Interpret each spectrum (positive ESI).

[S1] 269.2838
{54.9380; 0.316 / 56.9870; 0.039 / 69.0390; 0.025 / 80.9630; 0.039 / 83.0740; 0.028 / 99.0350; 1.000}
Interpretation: Best ion formula, uncertain: C18H37O+. This scan alone may not settle the call. Some main peaks are unassigned, so the spectrum may be mixed. It comes off at 59.4 min.

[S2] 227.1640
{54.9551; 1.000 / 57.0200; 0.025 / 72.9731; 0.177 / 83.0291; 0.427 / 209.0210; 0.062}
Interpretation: Ion formula C13H23O3+; adduct and structure open. This scan alone may not settle the call. Some main peaks are unassigned, so the spectrum may be mixed. It comes off at 59.4 min.

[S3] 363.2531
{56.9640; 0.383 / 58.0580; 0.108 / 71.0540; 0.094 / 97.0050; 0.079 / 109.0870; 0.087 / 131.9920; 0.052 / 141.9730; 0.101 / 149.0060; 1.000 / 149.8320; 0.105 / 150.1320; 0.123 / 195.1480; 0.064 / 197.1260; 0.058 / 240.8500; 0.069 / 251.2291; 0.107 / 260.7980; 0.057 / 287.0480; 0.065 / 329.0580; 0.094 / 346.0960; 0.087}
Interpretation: Ion formula C22H35O4+; adduct and structure open. This scan alone may not settle the call. Some main peaks are unassigned, so the spectrum may be mixed. It comes off at 59.4 min.

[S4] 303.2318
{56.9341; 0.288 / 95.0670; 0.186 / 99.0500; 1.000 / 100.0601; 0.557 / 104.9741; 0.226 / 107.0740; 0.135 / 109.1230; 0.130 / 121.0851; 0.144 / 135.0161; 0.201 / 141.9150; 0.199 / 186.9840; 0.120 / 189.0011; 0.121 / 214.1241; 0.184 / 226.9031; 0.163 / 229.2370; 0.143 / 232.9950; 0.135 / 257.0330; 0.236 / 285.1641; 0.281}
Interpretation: Best ion formula, uncertain: C20H31O2+. Some main peaks are unassigned, so the spectrum may be mixed. It comes off at 59.4 min.

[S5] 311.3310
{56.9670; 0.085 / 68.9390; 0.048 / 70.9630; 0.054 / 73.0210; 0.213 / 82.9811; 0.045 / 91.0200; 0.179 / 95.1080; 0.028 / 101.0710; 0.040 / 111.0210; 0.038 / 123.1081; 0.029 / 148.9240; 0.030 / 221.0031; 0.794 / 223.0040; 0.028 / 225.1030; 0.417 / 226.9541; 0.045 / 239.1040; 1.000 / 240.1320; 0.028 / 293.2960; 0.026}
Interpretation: Likely siloxane background ion. This scan alone may not settle the call. Confidence 0.93. It comes off at 59.4 min.

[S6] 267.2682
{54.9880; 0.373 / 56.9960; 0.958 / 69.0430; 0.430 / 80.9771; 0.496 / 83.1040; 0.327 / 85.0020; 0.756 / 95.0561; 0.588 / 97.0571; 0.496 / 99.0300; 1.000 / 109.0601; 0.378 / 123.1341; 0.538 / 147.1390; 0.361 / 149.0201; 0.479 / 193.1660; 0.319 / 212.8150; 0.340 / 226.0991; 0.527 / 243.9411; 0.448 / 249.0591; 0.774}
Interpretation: Unknown. It comes off at 59.4 min.

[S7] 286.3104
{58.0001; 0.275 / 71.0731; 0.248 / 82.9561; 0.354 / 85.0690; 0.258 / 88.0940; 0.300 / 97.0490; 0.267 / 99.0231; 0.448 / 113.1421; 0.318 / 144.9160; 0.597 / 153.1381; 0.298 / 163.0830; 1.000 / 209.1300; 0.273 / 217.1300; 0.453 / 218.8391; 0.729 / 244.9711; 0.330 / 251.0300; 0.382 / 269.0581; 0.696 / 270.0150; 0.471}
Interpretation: Best ion formula, uncertain: C18H40NO+. Some main peaks are unassigned, so the spectrum may be mixed. It comes off at 59.4 min.

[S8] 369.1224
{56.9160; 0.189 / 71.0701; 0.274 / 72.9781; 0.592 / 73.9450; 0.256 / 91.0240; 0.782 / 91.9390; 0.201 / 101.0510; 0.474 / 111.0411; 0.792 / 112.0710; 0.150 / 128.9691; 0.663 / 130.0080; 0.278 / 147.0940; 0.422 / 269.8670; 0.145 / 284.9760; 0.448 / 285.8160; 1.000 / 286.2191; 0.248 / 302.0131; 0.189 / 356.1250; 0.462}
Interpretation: No annotation. It comes off at 59.5 min.

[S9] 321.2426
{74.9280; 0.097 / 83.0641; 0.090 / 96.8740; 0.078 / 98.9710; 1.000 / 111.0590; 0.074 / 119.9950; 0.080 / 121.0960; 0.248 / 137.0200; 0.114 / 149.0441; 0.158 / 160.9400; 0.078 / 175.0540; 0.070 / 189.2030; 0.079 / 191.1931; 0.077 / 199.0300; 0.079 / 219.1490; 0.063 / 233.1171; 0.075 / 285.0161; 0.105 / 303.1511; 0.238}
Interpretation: Best ion formula, uncertain: C20H33O3+. Some main peaks are unassigned, so the spectrum may be mixed. It comes off at 59.5 min.

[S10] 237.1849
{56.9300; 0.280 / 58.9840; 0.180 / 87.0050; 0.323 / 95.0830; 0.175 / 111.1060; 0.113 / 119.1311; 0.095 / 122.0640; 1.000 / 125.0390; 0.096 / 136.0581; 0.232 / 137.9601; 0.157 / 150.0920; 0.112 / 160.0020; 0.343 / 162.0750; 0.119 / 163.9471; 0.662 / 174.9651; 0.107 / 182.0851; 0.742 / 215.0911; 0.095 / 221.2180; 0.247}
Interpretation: Best ion formula, uncertain: C15H25O2+. Some main peaks are unassigned, so the spectrum may be mixed. It comes off at 59.5 min.

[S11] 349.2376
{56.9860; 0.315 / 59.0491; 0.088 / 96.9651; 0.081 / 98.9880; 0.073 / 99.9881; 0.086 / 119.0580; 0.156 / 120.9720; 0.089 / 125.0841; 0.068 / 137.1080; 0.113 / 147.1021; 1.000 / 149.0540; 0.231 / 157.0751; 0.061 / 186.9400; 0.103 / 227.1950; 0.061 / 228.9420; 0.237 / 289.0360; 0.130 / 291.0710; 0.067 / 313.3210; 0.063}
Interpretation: Best ion formula, uncertain: C21H33O4+. This scan alone may not settle the call. It comes off at 59.5 min.

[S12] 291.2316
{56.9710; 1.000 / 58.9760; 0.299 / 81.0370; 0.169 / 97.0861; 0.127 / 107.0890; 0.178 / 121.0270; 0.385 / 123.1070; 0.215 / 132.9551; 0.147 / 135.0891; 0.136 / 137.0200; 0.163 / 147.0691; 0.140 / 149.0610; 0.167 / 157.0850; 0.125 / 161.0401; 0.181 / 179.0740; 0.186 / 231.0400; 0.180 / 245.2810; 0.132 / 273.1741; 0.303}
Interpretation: Best ion formula, uncertain: C19H31O2+. Some main peaks are unassigned, so the spectrum may be mixed. It comes off at 59.5 min.

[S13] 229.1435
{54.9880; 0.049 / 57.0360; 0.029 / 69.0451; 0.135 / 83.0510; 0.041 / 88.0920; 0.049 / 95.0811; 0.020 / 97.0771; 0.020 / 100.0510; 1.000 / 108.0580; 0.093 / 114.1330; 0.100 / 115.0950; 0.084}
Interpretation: Best ion formula, uncertain: C12H21O4+. This ion alone may not settle the call. Confidence 0.62. It comes off at 59.5 min.

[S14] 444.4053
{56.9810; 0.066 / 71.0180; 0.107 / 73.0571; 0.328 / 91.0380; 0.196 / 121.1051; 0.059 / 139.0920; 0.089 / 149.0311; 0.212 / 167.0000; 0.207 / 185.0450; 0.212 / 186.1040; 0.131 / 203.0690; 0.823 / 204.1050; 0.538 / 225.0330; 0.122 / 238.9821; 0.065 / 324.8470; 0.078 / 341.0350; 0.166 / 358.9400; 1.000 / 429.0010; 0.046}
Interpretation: Ion formula C26H54NO4+; adduct and structure open. This scan alone may not settle the call. Some main peaks are unassigned, so the spectrum may be mixed. It comes off at 59.5 min.

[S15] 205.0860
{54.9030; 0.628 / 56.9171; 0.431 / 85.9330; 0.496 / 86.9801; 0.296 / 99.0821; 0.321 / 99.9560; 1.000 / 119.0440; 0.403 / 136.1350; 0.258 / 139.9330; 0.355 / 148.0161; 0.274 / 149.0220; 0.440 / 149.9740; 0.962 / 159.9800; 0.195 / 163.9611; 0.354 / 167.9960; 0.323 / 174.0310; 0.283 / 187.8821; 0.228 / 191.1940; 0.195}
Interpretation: Best ion formula, uncertain: C12H13O3+. Some main peaks are unassigned, so the spectrum may be mixed. It comes off at 59.5 min.

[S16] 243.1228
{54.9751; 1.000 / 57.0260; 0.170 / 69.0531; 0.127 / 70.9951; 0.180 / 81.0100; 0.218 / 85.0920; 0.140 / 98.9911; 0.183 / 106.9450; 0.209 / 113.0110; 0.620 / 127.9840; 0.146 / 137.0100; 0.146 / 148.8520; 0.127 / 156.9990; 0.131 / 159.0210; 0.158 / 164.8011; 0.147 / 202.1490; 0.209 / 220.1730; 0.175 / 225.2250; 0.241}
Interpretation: Best ion formula, uncertain: C12H19O5+. This ion alone may not settle the call. Some main peaks are unassigned, so the spectrum may be mixed. It comes off at 59.5 min.

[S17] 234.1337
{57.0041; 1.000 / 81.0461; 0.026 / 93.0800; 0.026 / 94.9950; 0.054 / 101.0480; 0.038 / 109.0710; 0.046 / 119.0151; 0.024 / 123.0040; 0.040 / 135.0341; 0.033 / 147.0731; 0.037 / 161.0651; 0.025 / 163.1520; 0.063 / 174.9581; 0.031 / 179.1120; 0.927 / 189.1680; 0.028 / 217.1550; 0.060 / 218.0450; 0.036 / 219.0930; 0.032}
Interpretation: Ion formula C10H20NO5+; adduct and structure open. This scan alone may not settle the call. Some main peaks are unassigned, so the spectrum may be mixed. It comes off at 59.5 min.

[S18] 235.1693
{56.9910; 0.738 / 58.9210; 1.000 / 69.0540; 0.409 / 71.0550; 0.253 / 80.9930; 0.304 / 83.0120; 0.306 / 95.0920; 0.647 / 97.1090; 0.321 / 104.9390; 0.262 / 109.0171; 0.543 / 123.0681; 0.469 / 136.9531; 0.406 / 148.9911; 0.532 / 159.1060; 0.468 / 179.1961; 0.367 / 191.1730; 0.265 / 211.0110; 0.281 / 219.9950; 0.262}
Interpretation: Best ion formula, uncertain: C15H23O2+. Some main peaks are unassigned, so the spectrum may be mixed. It comes off at 59.5 min.

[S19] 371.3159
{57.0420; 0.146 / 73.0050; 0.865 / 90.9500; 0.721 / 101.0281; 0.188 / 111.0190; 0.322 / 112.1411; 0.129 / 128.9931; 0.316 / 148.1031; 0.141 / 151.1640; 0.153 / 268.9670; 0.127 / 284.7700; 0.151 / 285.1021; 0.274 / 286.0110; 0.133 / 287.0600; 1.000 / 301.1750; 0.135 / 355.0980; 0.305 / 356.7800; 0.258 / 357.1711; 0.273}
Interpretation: Unassigned. It comes off at 59.5 min.

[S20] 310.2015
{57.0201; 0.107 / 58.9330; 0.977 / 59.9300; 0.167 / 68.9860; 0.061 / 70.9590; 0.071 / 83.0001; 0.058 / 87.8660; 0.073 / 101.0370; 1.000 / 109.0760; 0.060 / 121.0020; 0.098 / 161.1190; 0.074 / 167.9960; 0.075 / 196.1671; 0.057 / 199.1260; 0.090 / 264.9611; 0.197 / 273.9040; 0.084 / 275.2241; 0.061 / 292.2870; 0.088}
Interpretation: Best ion formula, uncertain: C17H28NO4+. This scan alone may not settle the call. Some main peaks are unassigned, so the spectrum may be mixed. It comes off at 59.5 min.

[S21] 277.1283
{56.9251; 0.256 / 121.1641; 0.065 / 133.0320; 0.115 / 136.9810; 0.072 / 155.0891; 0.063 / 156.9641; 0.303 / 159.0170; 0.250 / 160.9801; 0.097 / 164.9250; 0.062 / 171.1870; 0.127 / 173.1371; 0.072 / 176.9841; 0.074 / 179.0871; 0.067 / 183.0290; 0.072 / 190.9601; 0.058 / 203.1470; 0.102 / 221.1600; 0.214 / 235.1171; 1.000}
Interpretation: Best ion formula, uncertain: C12H21O7+. It comes off at 59.5 min.

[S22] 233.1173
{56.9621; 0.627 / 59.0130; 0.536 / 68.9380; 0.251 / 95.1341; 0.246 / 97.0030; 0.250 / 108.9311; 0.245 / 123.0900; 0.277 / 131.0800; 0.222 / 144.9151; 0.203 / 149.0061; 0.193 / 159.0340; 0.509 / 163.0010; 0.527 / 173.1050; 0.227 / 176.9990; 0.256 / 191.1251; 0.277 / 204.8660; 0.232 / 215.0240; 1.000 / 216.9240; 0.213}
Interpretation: Best ion formula, uncertain: C14H17O3+. It comes off at 59.5 min.

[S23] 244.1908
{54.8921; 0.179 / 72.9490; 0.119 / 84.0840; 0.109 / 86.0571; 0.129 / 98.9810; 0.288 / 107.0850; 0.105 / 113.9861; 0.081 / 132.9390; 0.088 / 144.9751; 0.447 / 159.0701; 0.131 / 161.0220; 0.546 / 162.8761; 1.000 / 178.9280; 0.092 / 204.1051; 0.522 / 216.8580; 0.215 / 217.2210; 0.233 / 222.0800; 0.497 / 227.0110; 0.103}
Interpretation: Best ion formula, uncertain: C13H26NO3+. Some main peaks are unassigned, so the spectrum may be mixed. It comes off at 59.5 min.

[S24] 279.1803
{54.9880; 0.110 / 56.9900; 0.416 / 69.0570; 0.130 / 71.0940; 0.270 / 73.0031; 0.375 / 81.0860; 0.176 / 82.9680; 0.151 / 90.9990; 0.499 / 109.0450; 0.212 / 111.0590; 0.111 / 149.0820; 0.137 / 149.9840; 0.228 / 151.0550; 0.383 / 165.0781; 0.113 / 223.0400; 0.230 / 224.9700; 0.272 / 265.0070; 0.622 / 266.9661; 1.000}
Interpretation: Not annotated. It comes off at 59.5 min.

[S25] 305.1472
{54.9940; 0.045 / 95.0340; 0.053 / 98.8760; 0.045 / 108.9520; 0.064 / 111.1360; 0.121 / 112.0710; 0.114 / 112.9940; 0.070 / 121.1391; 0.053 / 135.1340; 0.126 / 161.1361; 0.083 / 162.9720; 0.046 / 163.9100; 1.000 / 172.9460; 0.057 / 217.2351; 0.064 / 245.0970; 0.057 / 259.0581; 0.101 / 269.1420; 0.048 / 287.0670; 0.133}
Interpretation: Best ion formula, uncertain: C14H22N2NaO4+. This ion alone may not settle the call. Some main peaks are unassigned, so the spectrum may be mixed. It comes off at 59.5 min.

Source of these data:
Sample origin: Homo sapiens
Instrument: Orbitrap Eclipse
Preparation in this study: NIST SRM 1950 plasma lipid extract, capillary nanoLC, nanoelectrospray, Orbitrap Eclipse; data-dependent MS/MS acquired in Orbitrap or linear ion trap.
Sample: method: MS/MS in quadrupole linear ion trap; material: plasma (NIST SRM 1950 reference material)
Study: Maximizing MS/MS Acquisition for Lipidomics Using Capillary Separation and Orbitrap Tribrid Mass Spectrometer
